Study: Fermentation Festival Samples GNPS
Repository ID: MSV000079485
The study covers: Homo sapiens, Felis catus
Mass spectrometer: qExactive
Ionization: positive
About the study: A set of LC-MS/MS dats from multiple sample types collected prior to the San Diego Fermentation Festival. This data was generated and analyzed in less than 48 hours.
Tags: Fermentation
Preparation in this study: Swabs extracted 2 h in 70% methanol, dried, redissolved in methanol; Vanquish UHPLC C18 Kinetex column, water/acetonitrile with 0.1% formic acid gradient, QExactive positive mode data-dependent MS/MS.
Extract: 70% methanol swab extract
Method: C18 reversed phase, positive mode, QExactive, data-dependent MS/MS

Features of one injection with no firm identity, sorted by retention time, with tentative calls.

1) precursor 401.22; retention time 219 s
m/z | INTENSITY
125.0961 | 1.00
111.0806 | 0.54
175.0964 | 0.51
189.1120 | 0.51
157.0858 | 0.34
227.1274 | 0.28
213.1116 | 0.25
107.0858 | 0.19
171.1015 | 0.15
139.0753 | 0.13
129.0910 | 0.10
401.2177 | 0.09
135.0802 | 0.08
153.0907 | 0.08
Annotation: Small ions: 171.1015 C9H15O3+, 157.0858 C8H13O3+, 135.0802 C9H11O+, 129.0910 C7H13O2+, 125.0961 C8H13O+, 111.0806 C7H11O+, 107.0858 C8H11+. Formula: undetermined. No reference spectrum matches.

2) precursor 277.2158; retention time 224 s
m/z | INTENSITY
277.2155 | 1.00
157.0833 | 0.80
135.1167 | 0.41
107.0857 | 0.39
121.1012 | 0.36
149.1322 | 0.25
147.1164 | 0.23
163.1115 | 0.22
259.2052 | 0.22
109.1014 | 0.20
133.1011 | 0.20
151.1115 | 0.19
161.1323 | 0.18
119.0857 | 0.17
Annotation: Small ions: 163.1115 C11H15O+, 161.1323 C12H17+, 151.1115 C10H15O+, 149.1322 C11H17+, 147.1164 C11H15+, 135.1167 C10H15+, 133.1011 C10H13+, 119.0857 C9H11+, 109.1014 C8H13+, 107.0857 C8H11+. Formula: undetermined. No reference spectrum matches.

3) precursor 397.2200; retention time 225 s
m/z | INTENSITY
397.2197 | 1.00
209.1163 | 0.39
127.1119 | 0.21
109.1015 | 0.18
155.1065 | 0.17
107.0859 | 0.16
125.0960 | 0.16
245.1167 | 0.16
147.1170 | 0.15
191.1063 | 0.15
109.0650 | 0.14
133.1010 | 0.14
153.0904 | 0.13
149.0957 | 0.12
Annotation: Small ions: 155.1065 C9H15O2+, 149.0957 C10H13O+, 147.1170 C11H15+, 133.1010 C10H13+, 127.1119 C8H15O+, 125.0960 C8H13O+, 109.1015 C8H13+, 109.0650 C7H9O+, 107.0859 C8H11+. Formula: undetermined. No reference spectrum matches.

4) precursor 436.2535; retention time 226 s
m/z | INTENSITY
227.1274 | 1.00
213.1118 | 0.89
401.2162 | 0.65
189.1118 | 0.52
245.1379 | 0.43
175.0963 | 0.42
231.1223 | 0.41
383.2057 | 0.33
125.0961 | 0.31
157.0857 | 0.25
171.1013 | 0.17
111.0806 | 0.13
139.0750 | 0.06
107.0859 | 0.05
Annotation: Small ions: 171.1013 C9H15O3+, 157.0857 C8H13O3+, 125.0961 C8H13O+, 111.0806 C7H11O+. Formula: undetermined. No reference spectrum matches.

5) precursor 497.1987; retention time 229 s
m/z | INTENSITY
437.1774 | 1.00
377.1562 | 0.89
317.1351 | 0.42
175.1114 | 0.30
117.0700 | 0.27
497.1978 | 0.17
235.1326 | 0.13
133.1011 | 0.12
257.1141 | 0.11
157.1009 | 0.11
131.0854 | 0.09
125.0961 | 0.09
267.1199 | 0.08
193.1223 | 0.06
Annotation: Small ions: 157.1009 C12H13+, 133.1011 C10H13+, 131.0854 C10H11+, 125.0961 C8H13O+, 117.0700 C9H9+. Formula: undetermined. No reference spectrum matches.

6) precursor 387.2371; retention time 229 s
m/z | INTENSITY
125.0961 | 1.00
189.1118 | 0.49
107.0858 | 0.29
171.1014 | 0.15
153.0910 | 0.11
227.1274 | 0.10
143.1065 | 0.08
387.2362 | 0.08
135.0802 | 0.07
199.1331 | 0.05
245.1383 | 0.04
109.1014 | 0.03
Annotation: Small ions: 171.1014 C9H15O3+, 153.0910 C9H13O2+, 143.1065 C8H15O2+, 135.0802 C9H11O+, 125.0961 C8H13O+, 107.0858 C8H11+. Formula: undetermined. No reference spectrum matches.

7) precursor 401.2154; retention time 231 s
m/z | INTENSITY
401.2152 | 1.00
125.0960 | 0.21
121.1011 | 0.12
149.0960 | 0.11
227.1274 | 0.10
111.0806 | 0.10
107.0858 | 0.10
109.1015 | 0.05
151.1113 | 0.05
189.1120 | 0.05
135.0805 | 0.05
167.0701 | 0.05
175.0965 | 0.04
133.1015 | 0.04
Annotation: Small ions: 151.1113 C10H15O+, 149.0960 C10H13O+, 135.0805 C9H11O+, 133.1015 C10H13+, 125.0960 C8H13O+, 111.0806 C7H11O+, 109.1015 C8H13+, 107.0858 C8H11+. Formula: undetermined. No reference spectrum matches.

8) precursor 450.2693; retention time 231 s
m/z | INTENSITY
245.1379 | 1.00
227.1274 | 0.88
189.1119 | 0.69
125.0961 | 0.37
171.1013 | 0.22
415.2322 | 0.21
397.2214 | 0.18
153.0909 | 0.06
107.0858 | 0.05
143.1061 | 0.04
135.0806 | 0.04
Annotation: Small ions: 171.1013 C9H15O3+, 125.0961 C8H13O+. Formula: undetermined. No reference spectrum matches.
